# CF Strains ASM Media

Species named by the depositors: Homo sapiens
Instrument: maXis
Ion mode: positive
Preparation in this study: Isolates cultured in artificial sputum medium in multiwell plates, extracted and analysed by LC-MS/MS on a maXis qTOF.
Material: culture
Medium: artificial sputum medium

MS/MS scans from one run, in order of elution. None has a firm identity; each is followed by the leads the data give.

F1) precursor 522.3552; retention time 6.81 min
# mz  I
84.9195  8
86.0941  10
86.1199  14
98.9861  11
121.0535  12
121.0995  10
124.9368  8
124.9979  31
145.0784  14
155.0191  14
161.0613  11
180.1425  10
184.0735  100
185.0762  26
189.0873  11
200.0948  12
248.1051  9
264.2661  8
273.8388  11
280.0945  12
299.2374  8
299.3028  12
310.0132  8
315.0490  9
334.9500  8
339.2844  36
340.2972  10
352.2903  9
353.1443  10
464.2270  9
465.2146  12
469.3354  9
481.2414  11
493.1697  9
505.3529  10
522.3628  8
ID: Best ion formula, uncertain: C26H53NO7P+.

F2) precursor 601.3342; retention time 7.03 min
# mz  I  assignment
95.0850  10  C7H11+
109.0327  11
142.9721  10
155.0093  21  C3H8O5P+
177.0664  15  C7H14O3P+
177.1299  9
208.1174  13
224.9780  11  C5H6O8P+
258.1654  10
267.2690  27  C18H35O+
288.1800  12
295.1597  10
300.2347  18
302.3094  10
304.1891  13
305.1918  14  C22H25O+
319.2310  9
340.1252  9
341.3029  100  C21H41O3+
342.3102  25
343.3140  10
349.9320  11
354.1203  13
368.7258  11
411.1307  11
411.3201  10  C21H48O5P+
413.2252  12
429.2625  9  C19H42O8P+
429.3572  10  C25H49O5+
430.3373  11
432.3114  9
445.9030  12
492.9980  18
494.7341  9
587.3749  10
597.2683  9
ID: A weak lead: LPI 18:0, C27H53O12P, [M+H]+. This scan alone may not settle the call.

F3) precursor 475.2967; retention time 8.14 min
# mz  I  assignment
80.9588  7
147.1173  8  C11H15+
163.1443  9
181.1285  9
184.0671  7
205.1029  7  C16H13+
213.0906  7
220.1290  9
227.0789  9
230.1687  8
233.1185  9
237.1236  7  C10H22O4P+
246.9513  8
251.0453  100  C12H12O4P+
252.0484  22
253.8050  10
253.8652  8
269.1650  11
292.0737  8
302.1331  10
307.1104  66  C16H20O4P+
307.1535  10
308.1284  19
324.8949  9
354.2350  9
356.2182  9
357.1680  9
362.1555  7
363.1742  28  C20H28O4P+
364.1739  17
381.1773  9
417.3327  8
419.3168  19
441.2933  8
447.3354  10
473.3140  12
ID: Best ion formula, uncertain: C28H44O4P+.
Chance of each structure for C28H43O4P [M+H]+: CC(C)(C)CC(C)(C)c1ccc(OP(=O)(O)Oc2ccc(C(C)(C)CC(C)(C)C)cc2)cc1, p=29%; bis(4-tert-butylphenyl) 2-ethylhexyl phosphate, CCCCC(CC)COP(=O)(Oc1ccc(C(C)(C)C)cc1)Oc1ccc(C(C)(C)C)cc1, p=17%; bis(2,4-ditert-butylphenyl) hydrogen phosphate, CC(C)(C)c1ccc(OP(=O)(O)Oc2ccc(C(C)(C)C)cc2C(C)(C)C)c(C(C)(C)C)c1, p=6%; bis(4-octylphenyl) hydrogen phosphate, CCCCCCCCc1ccc(OP(=O)(O)Oc2ccc(CCCCCCCC)cc2)cc1, p=4%; other, p=44%

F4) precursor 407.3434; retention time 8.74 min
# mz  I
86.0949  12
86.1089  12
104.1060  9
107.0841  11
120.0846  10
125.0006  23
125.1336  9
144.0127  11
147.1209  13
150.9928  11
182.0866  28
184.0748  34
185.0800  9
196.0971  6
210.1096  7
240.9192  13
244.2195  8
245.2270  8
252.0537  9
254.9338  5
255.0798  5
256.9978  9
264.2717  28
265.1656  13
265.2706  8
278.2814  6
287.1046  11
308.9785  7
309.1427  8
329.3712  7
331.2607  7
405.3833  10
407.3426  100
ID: Low-mass fragments fit 125.1336 C9H17+, 104.1060 C5H14NO+.

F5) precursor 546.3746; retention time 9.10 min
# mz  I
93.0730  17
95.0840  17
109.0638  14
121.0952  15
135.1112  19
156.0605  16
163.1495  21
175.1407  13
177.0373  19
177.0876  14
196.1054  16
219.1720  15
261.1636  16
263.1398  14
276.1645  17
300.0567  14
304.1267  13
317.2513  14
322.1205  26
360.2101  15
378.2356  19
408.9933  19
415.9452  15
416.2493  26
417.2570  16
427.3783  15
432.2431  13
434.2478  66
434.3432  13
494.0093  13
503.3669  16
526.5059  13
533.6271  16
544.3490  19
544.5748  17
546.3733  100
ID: Mass differences fit HNCO to 503.3669. Low-mass fragments fit 163.1495 C12H19+.

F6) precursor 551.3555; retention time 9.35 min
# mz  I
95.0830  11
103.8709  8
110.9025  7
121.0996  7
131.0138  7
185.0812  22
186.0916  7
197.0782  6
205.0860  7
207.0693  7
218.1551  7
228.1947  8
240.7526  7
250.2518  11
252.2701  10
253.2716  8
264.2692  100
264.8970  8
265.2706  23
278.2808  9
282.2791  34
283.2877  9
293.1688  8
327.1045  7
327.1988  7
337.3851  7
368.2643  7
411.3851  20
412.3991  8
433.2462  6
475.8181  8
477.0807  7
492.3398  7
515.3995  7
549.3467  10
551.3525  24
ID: Best ion formula, uncertain: C29H52NaO8+. This scan alone may not settle the call. Much of the strong signal is not assigned to this ion.

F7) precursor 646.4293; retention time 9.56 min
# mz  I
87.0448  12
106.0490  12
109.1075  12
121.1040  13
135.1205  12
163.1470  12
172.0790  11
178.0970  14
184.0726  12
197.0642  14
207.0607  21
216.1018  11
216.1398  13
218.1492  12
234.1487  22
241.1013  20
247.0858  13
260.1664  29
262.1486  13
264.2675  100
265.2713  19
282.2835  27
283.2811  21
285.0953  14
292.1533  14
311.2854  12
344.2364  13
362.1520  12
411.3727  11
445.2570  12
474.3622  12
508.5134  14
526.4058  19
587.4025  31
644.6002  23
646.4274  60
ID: Low-mass fragments fit 106.0490 C3H8NO3+, 87.0448 C4H7O2+.

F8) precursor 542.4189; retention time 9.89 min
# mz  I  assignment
84.0462  4
91.0550  3
95.0897  5
107.8960  3
109.1011  5  C8H13+
124.0839  4
135.1180  3
137.0518  4
138.1269  3
151.0771  4
153.1832  5
159.0735  4
165.1588  3
169.0440  3
173.8408  4
179.0956  4
223.0885  4
232.2330  4
239.1327  3
256.2610  6
260.1647  100  C16H22NO2+
261.1670  20
264.2734  5
266.2766  5
284.2966  16  C18H38NO+
285.2938  4
288.2337  3
299.1447  5
302.3057  4
311.2990  3
371.2375  4
375.1275  3
522.5184  3
539.3925  4
539.5528  4
540.5431  7
ID: Best ion formula, uncertain: C34H56NO4+.

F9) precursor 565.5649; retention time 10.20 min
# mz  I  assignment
111.0827  14
137.0661  14
149.1314  12  C11H17+
178.1341  13
193.0526  11
211.0615  13
236.0842  12
252.2704  11  C17H34N+
264.2686  34  C18H34N+
265.2616  11  C17H33N2+
270.7526  13
281.2971  28  C18H37N2+
282.2785  69  C18H36NO+
283.1105  12
283.2754  35  C17H35N2O+
284.2911  18
286.1846  23
299.3042  18  C18H39N2O+
309.3255  26  C20H41N2+
310.3091  100  C20H40NO+
311.3132  42
327.3383  26  C20H43N2O+
328.3388  11
341.1931  10
354.2328  11
393.1657  11
401.3153  10
416.0386  11
425.3987  11
451.0306  12
455.8476  11
516.3115  11
562.3301  20
562.3383  12
562.5507  11
563.3621  19
ID: Best ion formula, uncertain: C36H73N2O2+.
Chance of each structure for C36H72N2O2 [M+H]+: N-[2-(hexadecanoylamino)ethyl]octadecanamide, CCCCCCCCCCCCCCCCCC(=O)NCCNC(=O)CCCCCCCCCCCCCCC, p=20%; N-[4-(hexadecanoylamino)butyl]hexadecanamide, CCCCCCCCCCCCCCCC(=O)NCCCCNC(=O)CCCCCCCCCCCCCCC, p=5%; other, p=75%

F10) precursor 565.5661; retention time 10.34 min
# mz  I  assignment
61.0829  5
73.9677  4
109.1080  4
121.0690  4
135.1205  4
140.9330  4
154.8313  4
163.1470  3
164.1795  4
179.9481  3
247.1609  4
253.2640  3
256.2559  3
264.2733  10
265.2757  3
281.2935  22  C18H37N2+
282.2791  93  C18H36NO+
283.2807  35
286.1804  9
287.1822  3
299.3031  29
300.3098  9
307.1124  6
307.1503  4
308.1042  4
309.3276  17  C20H41N2+
310.3101  100  C20H40NO+
311.3141  26
327.3354  27  C20H43N2O+
365.2379  3
420.2417  3
425.4007  5
562.3345  4
563.3404  4
563.3818  8
565.5667  7  C36H73N2O2+ (precursor)
ID: Likely N-[2-(hexadecanoylamino)ethyl]octadecanamide, CCCCCCCCCCCCCCCCCC(=O)NCCNC(=O)CCCCCCCCCCCCCCC or a close isomer (C36H72N2O2, [M+H]+). This scan alone may not settle the call.
Chance of each structure for C36H72N2O2 [M+H]+: N-[2-(hexadecanoylamino)ethyl]octadecanamide, CCCCCCCCCCCCCCCCCC(=O)NCCNC(=O)CCCCCCCCCCCCCCC, p=74%; other, p=26%

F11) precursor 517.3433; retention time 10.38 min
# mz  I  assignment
107.9292  11
120.9684  9  C2H2O4P+
147.1161  9  C11H15+
149.0998  9
163.1089  9
180.8692  10
191.1075  8
205.1629  11
209.1224  14
219.1427  12
238.1135  9
251.0478  37
252.0526  13
260.1550  12
264.2664  9
270.9947  10
291.1031  10
296.1545  9
307.0757  12
307.1093  81  C16H20O4P+
307.1502  15
308.1148  16
309.1128  18
363.1743  100  C20H28O4P+
364.1770  27
386.2240  10
405.2393  8
407.2392  9
408.2460  9
419.2297  16
420.2498  12
473.4405  9
500.4901  8
503.9648  10
515.3554  37
515.4251  11
ID: C31H50O4P+; most likely C31H49O4P as [M+H]+. No structure assigned. Class: Organic phosphoric acids and derivatives. This scan alone may not settle the call.
Chance of each structure for C31H49O4P [M+H]+: CC(C)OP(=O)(Oc1ccc(C(C)(C)C)cc1C(C)(C)C)Oc1ccc(C(C)(C)C)cc1C(C)(C)C (in silico), p=13%; CCCOP(=O)(Oc1ccc(C(C)(C)C)cc1C(C)(C)C)Oc1ccc(C(C)(C)C)cc1C(C)(C)C (in silico), p=6%; other, p=81%

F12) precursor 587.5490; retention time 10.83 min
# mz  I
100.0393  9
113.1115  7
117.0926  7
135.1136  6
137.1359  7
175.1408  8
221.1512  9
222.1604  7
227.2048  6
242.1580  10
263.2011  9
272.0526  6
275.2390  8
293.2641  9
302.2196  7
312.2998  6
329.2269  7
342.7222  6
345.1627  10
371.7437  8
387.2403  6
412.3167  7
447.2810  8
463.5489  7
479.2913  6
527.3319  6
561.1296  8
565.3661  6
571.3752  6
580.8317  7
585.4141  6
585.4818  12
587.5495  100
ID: Best ion formula, uncertain: C36H72N2NaO2+. Another ion of the same compound would help confirm this.

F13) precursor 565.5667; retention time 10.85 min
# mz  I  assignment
81.0734  5
111.1162  7  C8H15+
115.0542  7  C9H7+
158.9870  6
165.0543  6
182.0823  7
252.2652  18
258.0952  7
264.2696  17  C18H34N+
266.2802  6
276.9532  8
281.2943  20  C18H37N2+
282.2806  100  C18H36NO+
283.2813  23
293.3220  6  C21H41+
299.3103  9
299.3548  7
307.2858  6
309.1007  6
309.3235  13
310.3109  80  C20H40NO+
311.3134  12
312.3234  13
327.1743  8
327.3329  14
328.3411  6
392.8661  5
518.7217  6
533.5079  6
546.4739  6
548.5561  9
562.5385  6
563.1987  7
563.3275  9
563.4083  5
563.5173  6
ID: Best ion formula, uncertain: C36H73N2O2+.
Chance of each structure for C36H72N2O2 [M+H]+: N-[2-(hexadecanoylamino)ethyl]octadecanamide, CCCCCCCCCCCCCCCCCC(=O)NCCNC(=O)CCCCCCCCCCCCCCC, p=19%; N-[4-(hexadecanoylamino)butyl]hexadecanamide, CCCCCCCCCCCCCCCC(=O)NCCCCNC(=O)CCCCCCCCCCCCCCC, p=7%; other, p=74%

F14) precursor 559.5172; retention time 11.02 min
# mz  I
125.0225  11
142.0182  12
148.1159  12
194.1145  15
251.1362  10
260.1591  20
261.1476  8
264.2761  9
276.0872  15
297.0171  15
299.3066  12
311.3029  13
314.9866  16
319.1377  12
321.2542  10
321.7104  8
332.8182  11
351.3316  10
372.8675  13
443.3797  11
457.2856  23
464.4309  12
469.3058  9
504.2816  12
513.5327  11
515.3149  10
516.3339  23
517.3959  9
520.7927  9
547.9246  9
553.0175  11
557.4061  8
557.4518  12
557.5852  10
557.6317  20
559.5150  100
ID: Best ion formula, uncertain: C34H68N2NaO2+. Another ion of the same compound would help confirm this.

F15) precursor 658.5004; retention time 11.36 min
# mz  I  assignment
67.0900  3
117.0907  3  C6H13O2+
133.0671  3
133.0833  5
179.0716  4  C10H11O3+
189.0546  3  C11H9O3+
207.0637  7
225.0756  12  C11H13O5+
227.0897  3
237.7698  3
249.1866  3  C16H25O2+
283.1335  3  C18H19O3+
315.2184  3  C17H31O5+
318.0269  3
320.1127  5
341.2551  3
384.8184  3
389.2610  3
414.2222  6
418.3036  3
432.2335  7  C22H35NNaO6+
433.2478  4
434.2534  11  C22H37NNaO6+
435.2551  3
489.3190  4  C27H46NaO6+
500.3864  4
544.3629  17  C30H51NNaO6+
545.3602  4
546.3724  26  C30H53NNaO6+
546.4468  4  C32H61NNaO4+
547.3794  9
588.5491  3
602.5261  3
656.4858  43
656.6490  4
658.5008  100  C38H69NNaO6+ (precursor)
ID: Best ion formula, uncertain: C38H69NNaO6+. Another ion of the same compound would help confirm this.

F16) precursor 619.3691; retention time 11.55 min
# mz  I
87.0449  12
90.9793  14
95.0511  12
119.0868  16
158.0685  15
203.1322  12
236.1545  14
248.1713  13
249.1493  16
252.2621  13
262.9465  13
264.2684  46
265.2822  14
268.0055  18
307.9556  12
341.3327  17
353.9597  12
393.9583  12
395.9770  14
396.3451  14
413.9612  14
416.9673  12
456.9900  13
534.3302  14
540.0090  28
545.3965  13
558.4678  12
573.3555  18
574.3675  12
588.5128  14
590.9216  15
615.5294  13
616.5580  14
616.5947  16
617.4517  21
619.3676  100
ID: Low-mass fragments fit 119.0868 C9H11+, 87.0449 C4H7O2+.
